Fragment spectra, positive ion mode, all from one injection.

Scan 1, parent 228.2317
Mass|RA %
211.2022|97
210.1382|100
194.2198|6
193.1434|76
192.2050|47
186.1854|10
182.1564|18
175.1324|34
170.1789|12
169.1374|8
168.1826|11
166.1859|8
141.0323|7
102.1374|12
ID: Tentative composition C14H30NO+. Some main peaks are unassigned, so the spectrum may be mixed. Observed at 18.5 min.

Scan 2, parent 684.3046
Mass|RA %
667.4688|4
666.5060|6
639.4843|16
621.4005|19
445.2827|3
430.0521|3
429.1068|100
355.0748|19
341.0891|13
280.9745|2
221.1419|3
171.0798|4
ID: Likely siloxane background ion. A better scan would help confirm this. Confidence 0.93. Observed at 18.6 min.

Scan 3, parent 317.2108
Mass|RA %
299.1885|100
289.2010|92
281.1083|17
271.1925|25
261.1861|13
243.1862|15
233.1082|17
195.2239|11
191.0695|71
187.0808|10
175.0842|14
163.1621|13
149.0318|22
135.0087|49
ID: Tentative composition C20H29O3+. Some main peaks are unassigned, so the spectrum may be mixed. Observed at 19.9 min.

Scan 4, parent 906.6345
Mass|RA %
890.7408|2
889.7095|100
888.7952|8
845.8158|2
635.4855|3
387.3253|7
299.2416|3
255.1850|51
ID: Tentative composition C44H92NO17+. A better scan would help confirm this. Some main peaks are unassigned, so the spectrum may be mixed. Observed at 18.3 min.

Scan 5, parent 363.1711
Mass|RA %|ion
363.1719|29|precursor
307.1092|99|C16H20O4P+ (C4H8 lost)
251.0468|100|C12H12O4P+
133.0859|2|
ID: Likely formula C20H27O4P ([M+H]+, ion C20H28O4P+). Class: Organic phosphoric acids and derivatives. Confidence 0.72. Observed at 19.3 min.
Candidates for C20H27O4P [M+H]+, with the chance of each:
bis(4-tert-butylphenyl) hydrogen phosphate, CC(C)(C)c1ccc(OP(=O)(O)Oc2ccc(C(C)(C)C)cc2)cc1: 0.28
bis(2-tert-butylphenyl) hydrogen phosphate, CC(C)(C)c1ccccc1OP(=O)(O)Oc1ccccc1C(C)(C)C: 0.08
something else: 0.64

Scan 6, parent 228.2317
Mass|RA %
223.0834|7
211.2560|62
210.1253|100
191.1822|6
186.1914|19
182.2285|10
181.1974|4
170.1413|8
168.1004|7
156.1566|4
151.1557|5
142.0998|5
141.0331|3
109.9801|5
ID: Tentative composition C14H30NO+. A better scan would help confirm this. Some main peaks are unassigned, so the spectrum may be mixed. Observed at 19.5 min.

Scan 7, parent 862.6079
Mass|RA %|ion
255.2316|100|C16H31O2+
177.1121|2|
133.0858|12|C6H13O3+
ID: [M+NH4]+ of C42H84O16; a weak lead is CCCCCCCCCCCCCC(=O)OCCOCCOCCOCCOCCOCCOCCOCCOCCOCCOCCOCCOCCOCCO or something close to it. Class: Fatty Acyls. Confidence 0.52. Observed at 18.4 min.
Candidates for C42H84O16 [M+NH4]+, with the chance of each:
CCCCCCCCCCCCCC(=O)OCCOCCOCCOCCOCCOCCOCCOCCOCCOCCOCCOCCOCCOCCO: 0.52
something else: 0.48

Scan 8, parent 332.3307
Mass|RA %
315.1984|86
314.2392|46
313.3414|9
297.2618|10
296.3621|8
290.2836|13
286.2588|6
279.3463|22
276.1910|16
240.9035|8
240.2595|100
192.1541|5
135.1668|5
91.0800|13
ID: Tentative composition C23H42N+. Observed at 18.9 min.

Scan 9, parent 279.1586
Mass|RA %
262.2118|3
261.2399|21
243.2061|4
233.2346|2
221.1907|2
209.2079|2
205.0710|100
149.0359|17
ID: The ion is C16H23O4+. A better scan would help confirm this. Some main peaks are unassigned, so the spectrum may be mixed. Observed at 19.4 min.

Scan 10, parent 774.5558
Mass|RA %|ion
255.2315|100|C16H31O2+
177.1120|2|
133.0858|12|C6H13O3+
ID: [M+NH4]+ of C38H76O14; a weak lead is CCCCCCCCCCCCCC(=O)OCCOCCOCCOCCOCCOCCOCCOCCOCCOCCOCCOCCO or something close to it. Confidence 0.51. Observed at 18.8 min.
Candidates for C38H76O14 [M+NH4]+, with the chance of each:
CCCCCCCCCCCCCC(=O)OCCOCCOCCOCCOCCOCCOCCOCCOCCOCCOCCOCCO: 0.32
something else: 0.68

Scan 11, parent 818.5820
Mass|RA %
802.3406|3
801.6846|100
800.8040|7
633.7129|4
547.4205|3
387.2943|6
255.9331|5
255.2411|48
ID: The ion is C40H84NO15+. A better scan would help confirm this. Some main peaks are unassigned, so the spectrum may be mixed. Observed at 18.5 min.

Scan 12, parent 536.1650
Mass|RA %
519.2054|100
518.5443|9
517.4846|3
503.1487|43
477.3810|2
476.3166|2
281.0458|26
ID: Likely siloxane background ion. A better scan would help confirm this. Confidence 0.93. Observed at 18.9 min.

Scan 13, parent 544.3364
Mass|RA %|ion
544.3367|19|precursor
485.2634|100|C23H43NaO7P+ (C3H9N lost)
339.2889|3|
146.9816|7|C2H5NaO4P+
104.1070|49|C5H14NO+
ID: Probably LPC 18:1, C26H52NO7P, as [M+Na]+. Another ion of the same compound would help confirm this. Confidence 0.87. Observed at 20.0 min.

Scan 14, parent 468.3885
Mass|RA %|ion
451.3622|8|C24H51O7+ (NH3 lost)
283.1748|19|C12H27O7+
257.2473|6|C16H33O2+
239.1484|6|C10H23O6+
195.1224|6|C8H19O5+
184.0730|3|
177.1119|29|
169.1948|3|
133.0857|100|
117.0909|5|C6H13O2+
111.1167|4|C8H15+
104.1069|17|
99.1168|3|
97.1012|4|C7H13+
ID: [M+NH4]+ of C24H50O7; a weak lead is Hexaethylene glycol monododecyl ether, CCCCCCCCCCCCOCCOCCOCCOCCOCCOCCO or something close to it. Class: Organooxygen compounds. Confidence 0.52. Observed at 18.7 min.
Candidates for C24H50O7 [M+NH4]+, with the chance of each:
Hexaethylene glycol monododecyl ether, CCCCCCCCCCCCOCCOCCOCCOCCOCCOCCO: 0.43
something else: 0.57

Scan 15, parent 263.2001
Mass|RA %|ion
263.2001|100|precursor
245.1896|2|C17H25O+ (H2O lost)
189.1270|5|C13H17O+ (C4H10O lost)
179.1066|2|C11H15O2+ (C6H12 lost)
175.1115|9|C12H15O+ (C5H12O lost)
165.0908|10|C10H13O2+ (C7H14 lost)
161.0958|5|C11H13O+
151.0751|9|C9H11O2+
149.0959|7|C10H13O+
147.0802|4|C10H11O+
135.0802|18|C9H11O+
132.1381|12|
123.1166|6|C9H15+
97.1011|4|C7H13+
ID: Likely formula C17H26O2 ([M+H]+, ion C17H27O2+). Confidence 0.76. Observed at 20.0 min.

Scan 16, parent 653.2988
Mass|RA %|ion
653.2992|29|precursor
597.2374|79|C29H43O9P2+ (C4H8 lost)
541.1750|25|C25H35O9P2+
369.1819|100|C19H30O5P+
367.1664|42|C19H28O5P+
337.1559|7|
313.1198|60|
311.1041|7|C15H20O5P+
283.1092|20|C14H20O4P+
229.0620|11|C10H14O4P+
227.0465|11|C10H12O4P+
181.0258|53|C5H10O5P+
175.0154|6|C6H8O4P+
100.1121|7|
ID: Tentative composition C33H51O9P2+. Confidence 0.58. Observed at 20.0 min.

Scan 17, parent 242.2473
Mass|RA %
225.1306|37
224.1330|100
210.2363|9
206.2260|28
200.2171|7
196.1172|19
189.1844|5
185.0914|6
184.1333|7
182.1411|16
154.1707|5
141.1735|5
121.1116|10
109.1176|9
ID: Tentative composition C15H32NO+. A better scan would help confirm this. Some main peaks are unassigned, so the spectrum may be mixed. Observed at 19.7 min.

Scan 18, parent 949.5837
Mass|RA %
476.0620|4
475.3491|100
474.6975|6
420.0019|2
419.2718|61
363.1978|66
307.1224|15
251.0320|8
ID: Tentative composition C56H87O8P2+. A better scan would help confirm this. Confidence 0.74. Observed at 19.4 min.
Candidates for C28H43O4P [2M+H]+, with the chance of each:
bis(2,4-ditert-butylphenyl) hydrogen phosphate, CC(C)(C)c1ccc(OP(=O)(O)Oc2ccc(C(C)(C)C)cc2C(C)(C)C)c(C(C)(C)C)c1: 0.29
bis(2,6-ditert-butylphenyl) hydrogen phosphate, CC(C)(C)c1cccc(C(C)(C)C)c1OP(=O)(O)Oc1c(C(C)(C)C)cccc1C(C)(C)C: 0.03
something else: 0.68

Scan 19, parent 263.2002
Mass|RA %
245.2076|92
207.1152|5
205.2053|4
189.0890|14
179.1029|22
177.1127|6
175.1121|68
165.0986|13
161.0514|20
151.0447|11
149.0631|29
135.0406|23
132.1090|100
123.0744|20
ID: The ion is C17H27O2+. A better scan would help confirm this. Some main peaks are unassigned, so the spectrum may be mixed. Observed at 19.0 min.

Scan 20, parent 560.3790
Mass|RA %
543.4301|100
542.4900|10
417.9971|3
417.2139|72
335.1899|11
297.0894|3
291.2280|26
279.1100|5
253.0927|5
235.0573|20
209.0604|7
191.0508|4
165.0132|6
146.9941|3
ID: Tentative composition C29H54NO9+. A better scan would help confirm this. Some main peaks are unassigned, so the spectrum may be mixed. Observed at 18.6 min.

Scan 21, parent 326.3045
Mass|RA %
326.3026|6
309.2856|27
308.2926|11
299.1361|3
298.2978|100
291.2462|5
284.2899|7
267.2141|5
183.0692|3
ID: The ion is C20H40NO2+. Some main peaks are unassigned, so the spectrum may be mixed. Observed at 19.1 min.

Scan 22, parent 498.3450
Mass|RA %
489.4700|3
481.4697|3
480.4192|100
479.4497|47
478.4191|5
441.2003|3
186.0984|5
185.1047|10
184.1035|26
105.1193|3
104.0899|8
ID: Tentative composition C24H51NO7P+. The selected precursor is its M+2 isotope peak. Observed at 18.9 min.

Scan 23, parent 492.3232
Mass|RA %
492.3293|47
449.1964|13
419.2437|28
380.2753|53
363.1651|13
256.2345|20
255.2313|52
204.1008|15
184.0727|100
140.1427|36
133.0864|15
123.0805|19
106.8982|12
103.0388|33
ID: Small ions: 140.1427 C9H18N+, 133.0864 C6H13O3+, 123.0805 C8H11O+, 103.0388 C4H7O3+. Observed at 19.2 min.

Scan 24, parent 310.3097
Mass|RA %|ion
310.3097|100|precursor
233.2257|18|C17H29+ (C3H11NO lost)
191.1791|39|
165.1635|33|C12H21+
151.1478|82|C11H19+
149.1322|41|C11H17+
137.1323|40|C10H17+
135.1166|21|C10H15+
127.1114|30|C8H15O+
123.1166|75|C9H15+
111.1167|51|C8H15+
109.1010|94|C8H13+
97.1011|48|C7H13+
95.0854|46|C7H11+
ID: Tentative composition C20H40NO+. Confidence 0.55. Observed at 19.5 min.

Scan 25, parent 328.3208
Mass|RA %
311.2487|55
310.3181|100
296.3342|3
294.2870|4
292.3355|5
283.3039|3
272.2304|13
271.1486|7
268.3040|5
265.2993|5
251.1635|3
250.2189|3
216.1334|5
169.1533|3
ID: Tentative composition C20H42NO2+. Some main peaks are unassigned, so the spectrum may be mixed. Observed at 18.6 min.

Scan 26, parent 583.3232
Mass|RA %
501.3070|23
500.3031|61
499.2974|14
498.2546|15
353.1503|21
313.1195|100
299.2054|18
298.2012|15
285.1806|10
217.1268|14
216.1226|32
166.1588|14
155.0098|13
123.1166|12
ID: Small ions: 166.1588 C11H20N+, 123.1166 C9H15+. Observed at 19.8 min.

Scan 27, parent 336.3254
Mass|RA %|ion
336.3250|53|precursor
319.2992|100|C22H39O+ (NH3 lost)
301.2886|82|C22H37+ (H2O + NH3 lost)
149.1324|25|C11H17+
147.1167|26|C11H15+
135.1167|39|C10H15+
133.1011|28|C10H13+
123.1167|47|C9H15+
121.1012|38|C9H13+
114.0912|27|C6H12NO+
111.1168|28|C8H15+
109.1012|75|C8H13+
97.1012|47|C7H13+
95.0855|74|C7H11+
ID: A weak lead: FA 22:2 amide, C22H41NO, [M+H]+. Confidence 0.80. Observed at 19.7 min.

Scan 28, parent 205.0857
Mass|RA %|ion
205.0880|87|precursor
187.1116|32|
177.1272|64|
177.0908|53|C11H13O2+ (CO lost)
163.1478|38|
163.1115|38|
149.1323|100|
149.0957|33|C10H13O+ (C2O2 lost)
149.0593|39|C9H9O2+ (C3H4O lost)
135.1167|95|
135.0802|82|C9H11O+ (C3H2O2 lost)
121.1010|87|C9H13+ (C3O3 lost)
109.1010|40|
107.0854|41|C8H11+ (C4H2O3 lost)
ID: The ion is C12H13O3+. Confidence 0.94. Observed at 18.7 min.

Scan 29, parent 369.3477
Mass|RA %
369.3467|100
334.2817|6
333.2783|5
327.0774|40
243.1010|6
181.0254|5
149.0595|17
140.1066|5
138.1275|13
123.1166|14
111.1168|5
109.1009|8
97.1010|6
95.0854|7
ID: Small ions: 138.1275 C9H16N+, 123.1166 C9H15+, 111.1168 C8H15+, 109.1009 C8H13+, 97.1010 C7H13+, 95.0854 C7H11+. Observed at 18.7 min.

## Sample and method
Organism: Homo sapiens
Acquired on: LTQ Orbitrap Velos
Study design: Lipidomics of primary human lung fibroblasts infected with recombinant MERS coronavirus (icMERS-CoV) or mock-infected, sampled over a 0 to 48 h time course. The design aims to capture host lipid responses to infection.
Sample: method: lipidomics LC-MS/MS, HSST3 column, positive mode; time: 48 h; material: primary lung fibroblasts; treatment: mock infection (control)
Dataset: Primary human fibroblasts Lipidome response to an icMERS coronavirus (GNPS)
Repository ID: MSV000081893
